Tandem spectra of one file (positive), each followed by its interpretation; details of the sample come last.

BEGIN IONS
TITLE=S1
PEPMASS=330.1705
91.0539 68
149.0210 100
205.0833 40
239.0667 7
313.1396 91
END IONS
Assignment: Tentative composition C19H24NO4+. Another ion of the same compound would help confirm this. RT 0.1 min.

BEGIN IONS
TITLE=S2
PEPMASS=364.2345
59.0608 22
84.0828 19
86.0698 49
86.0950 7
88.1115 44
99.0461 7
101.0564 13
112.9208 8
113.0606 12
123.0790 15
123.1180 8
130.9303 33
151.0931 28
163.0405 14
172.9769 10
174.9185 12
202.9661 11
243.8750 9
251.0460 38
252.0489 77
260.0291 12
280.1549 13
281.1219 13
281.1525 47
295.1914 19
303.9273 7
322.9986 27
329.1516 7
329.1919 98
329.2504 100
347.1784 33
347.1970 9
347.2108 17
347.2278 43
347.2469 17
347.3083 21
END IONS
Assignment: Low-mass fragments fit 113.0606 C6H9O2+, 88.1115 C5H14N+, 59.0608 C2H7N2+. RT 0.2 min.

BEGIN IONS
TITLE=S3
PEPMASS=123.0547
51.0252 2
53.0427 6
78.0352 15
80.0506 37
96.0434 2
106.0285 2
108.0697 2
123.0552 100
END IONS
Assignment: Tentative composition C6H7N2O+. A better scan would help confirm this. RT 0.4 min.

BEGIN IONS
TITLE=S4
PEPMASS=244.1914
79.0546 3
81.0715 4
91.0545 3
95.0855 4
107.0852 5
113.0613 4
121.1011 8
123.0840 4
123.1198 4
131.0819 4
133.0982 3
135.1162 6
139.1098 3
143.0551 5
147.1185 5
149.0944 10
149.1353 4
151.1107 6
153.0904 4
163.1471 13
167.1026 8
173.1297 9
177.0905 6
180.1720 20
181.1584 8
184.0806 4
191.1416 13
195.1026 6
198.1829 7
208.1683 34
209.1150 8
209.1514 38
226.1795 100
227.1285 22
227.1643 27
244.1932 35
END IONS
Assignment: Ion C13H26NO3+, likely [M+H]+ of C13H25NO3; structure open. RT 0.5 min.
Chance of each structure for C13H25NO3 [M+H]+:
  N-Undecanoylglycine, CCCCCCCCCCC(=O)NCC(=O)O, p=0.12
  something else, p=0.88
Peaks:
  m/z 107.0852 C8H11+
  m/z 121.1011 C9H13+
  m/z 135.1162 C10H15+
  m/z 151.1107 C10H15O+ loss of C3H11NO2
  m/z 163.1471 C12H19+ loss of CH7NO3
  m/z 181.1584 C12H21O+ loss of CH5NO2
  m/z 208.1683 C13H22NO+ loss of 2 H2O
  m/z 226.1795 C13H24NO2+ loss of H2O
  m/z 227.1643 C13H23O3+ loss of NH3
  m/z 244.1932 precursor

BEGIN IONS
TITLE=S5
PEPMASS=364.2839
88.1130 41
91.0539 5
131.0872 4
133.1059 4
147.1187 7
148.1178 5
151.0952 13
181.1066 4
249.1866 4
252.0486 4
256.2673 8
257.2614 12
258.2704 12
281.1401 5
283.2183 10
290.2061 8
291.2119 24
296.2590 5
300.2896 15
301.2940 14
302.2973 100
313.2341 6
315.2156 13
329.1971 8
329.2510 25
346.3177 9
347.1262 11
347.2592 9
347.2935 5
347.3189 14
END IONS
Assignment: Tentative composition C22H38NO3+. RT 0.9 min.

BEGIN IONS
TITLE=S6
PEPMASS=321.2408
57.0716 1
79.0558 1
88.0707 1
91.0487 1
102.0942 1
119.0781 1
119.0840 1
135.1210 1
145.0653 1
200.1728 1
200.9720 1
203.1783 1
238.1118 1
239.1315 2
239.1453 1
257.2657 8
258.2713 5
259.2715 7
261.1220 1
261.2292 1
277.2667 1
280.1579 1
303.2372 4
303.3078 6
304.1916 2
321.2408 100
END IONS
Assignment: The ion is C18H34NaO3+. Another ion of the same compound would help confirm this. RT 1.0 min.

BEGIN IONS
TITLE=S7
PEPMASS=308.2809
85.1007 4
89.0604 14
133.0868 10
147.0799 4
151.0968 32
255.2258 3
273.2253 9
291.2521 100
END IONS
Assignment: Tentative composition C16H38NO4+. RT 1.3 min.
Chance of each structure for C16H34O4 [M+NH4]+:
  2-[2-(2-decoxyethoxy)ethoxy]ethanol, CCCCCCCCCCOCCOCCOCCO, p=0.20
  2-[2-[2-(3-methylnonoxy)ethoxy]ethoxy]ethanol, CCCCCCC(C)CCOCCOCCOCCO, p=0.04
  2-[2-[2-(8-methylnonoxy)ethoxy]ethoxy]ethanol, CC(C)CCCCCCCOCCOCCOCCO, p=0.04
  2-[2-[2-(2-methylnonoxy)ethoxy]ethoxy]ethanol, CCCCCCCC(C)COCCOCCOCCO, p=0.03
  something else, p=0.69
Peaks:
  m/z 85.1007 C6H13+
  m/z 151.0968 C6H15O4+
  m/z 291.2521 C16H35O4+ loss of NH3

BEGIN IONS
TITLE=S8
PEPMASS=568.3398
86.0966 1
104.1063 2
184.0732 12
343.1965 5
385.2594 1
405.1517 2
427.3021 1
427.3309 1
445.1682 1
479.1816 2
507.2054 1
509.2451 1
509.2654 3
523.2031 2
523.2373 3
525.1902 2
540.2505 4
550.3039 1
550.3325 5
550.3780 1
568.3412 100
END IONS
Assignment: Probably LPC 22:6, C30H50NO7P, as [M+H]+. RT 1.3 min.
Peaks:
  m/z 86.0966 C5H12N+
  m/z 104.1063 C5H14NO+
  m/z 184.0732 C5H15NO4P+
  m/z 427.3309 C25H48O3P+
  m/z 509.2654 C27H42O7P+ loss of C3H9N
  m/z 550.3325 C30H49NO6P+ loss of H2O
  m/z 568.3412 precursor

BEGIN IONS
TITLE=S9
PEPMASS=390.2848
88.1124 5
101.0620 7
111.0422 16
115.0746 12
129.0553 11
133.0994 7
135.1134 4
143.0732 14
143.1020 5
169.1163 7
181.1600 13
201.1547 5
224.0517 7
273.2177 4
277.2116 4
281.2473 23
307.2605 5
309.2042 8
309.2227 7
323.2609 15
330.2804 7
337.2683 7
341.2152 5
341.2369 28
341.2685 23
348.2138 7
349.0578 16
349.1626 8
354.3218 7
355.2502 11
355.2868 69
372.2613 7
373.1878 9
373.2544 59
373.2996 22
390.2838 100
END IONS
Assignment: Low-mass fragments fit 129.0553 C6H9O3+, 88.1124 C5H14N+. RT 1.4 min.

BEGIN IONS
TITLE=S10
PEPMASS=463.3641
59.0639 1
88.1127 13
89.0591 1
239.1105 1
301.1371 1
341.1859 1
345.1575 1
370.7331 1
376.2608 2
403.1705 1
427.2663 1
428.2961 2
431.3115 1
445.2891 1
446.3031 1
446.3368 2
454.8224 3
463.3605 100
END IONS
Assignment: Mass differences fit NH3 to 446.3368. Ranked ion formulas (unconfirmed): C26H47N4O3+ (score 0.79, explains 40%). Top candidate: [M+H]+ of C26H46N4O3. Assuming C26H47N4O3+: assigned ions: 446.3368 C26H44N3O3+, 376.2608 C21H34N3O3+, 88.1127 C5H14N+. RT 1.4 min.

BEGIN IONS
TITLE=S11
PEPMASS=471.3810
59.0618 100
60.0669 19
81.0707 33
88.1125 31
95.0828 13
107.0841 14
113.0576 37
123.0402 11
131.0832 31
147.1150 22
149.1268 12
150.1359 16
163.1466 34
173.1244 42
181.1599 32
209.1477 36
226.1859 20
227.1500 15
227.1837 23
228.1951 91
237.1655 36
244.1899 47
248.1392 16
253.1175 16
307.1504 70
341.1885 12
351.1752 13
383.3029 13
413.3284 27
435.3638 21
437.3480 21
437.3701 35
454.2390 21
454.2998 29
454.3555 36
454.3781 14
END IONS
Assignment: Mass differences fit NH3 to 454.3555. Low-mass fragments fit 88.1125 C5H14N+, 81.0707 C6H9+. RT 1.4 min.

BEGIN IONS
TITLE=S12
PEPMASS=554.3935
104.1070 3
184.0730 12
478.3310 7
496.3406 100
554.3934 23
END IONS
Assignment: Ranked ion formulas (unconfirmed): C33H52N3O4+ (score 0.09, explains 100%). RT 1.5 min.

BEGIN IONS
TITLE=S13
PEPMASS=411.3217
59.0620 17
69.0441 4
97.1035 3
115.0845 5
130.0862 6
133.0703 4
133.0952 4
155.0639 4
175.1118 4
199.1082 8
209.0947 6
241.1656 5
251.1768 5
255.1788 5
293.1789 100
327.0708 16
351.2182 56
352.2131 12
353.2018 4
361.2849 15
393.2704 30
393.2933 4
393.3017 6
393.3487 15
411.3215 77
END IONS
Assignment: Tentative composition C23H43N2O4+. Another ion of the same compound would help confirm this. RT 1.6 min.

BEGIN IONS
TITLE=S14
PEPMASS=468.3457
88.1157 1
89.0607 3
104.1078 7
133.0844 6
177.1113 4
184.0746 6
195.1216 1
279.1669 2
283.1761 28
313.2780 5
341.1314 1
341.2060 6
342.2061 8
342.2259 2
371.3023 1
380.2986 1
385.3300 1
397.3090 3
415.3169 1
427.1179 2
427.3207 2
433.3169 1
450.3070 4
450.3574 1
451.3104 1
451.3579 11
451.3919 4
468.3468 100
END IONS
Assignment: Low-mass fragments fit 104.1078 C5H14NO+, 89.0607 C4H9O2+. Often a marker: 104.1078 (choline); isomers are possible. RT 1.6 min.

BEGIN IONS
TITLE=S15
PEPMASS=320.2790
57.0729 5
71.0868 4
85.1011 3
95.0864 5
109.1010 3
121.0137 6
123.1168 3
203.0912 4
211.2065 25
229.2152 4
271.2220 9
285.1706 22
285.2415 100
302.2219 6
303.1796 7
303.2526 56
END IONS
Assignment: Probably MG 14:0, C17H34O4, as [M+NH4]+. RT 1.8 min.
Peaks:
  m/z 95.0864 C7H11+
  m/z 211.2065 C14H27O+
  m/z 229.2152 C14H29O2+ loss of C3H9NO2
  m/z 285.2415 C17H33O3+ loss of H2O + NH3
  m/z 303.2526 C17H35O4+ loss of NH3

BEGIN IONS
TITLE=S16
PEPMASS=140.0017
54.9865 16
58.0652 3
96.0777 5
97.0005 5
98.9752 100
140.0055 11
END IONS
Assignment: Likely inorganic or metal-containing ion. RT 1.9 min.

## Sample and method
Species: Mus musculus
This injection: treatment: adipocyte conditioned medium, BSA; material: macrophages; method: QTOF positive mode; genotype: RAGE knockout
Data set: Metabolomics Workbench ST000684 - GNPS - Effect of fatty acids on macrophage (wild type versus knockout) lipid levels
Accession: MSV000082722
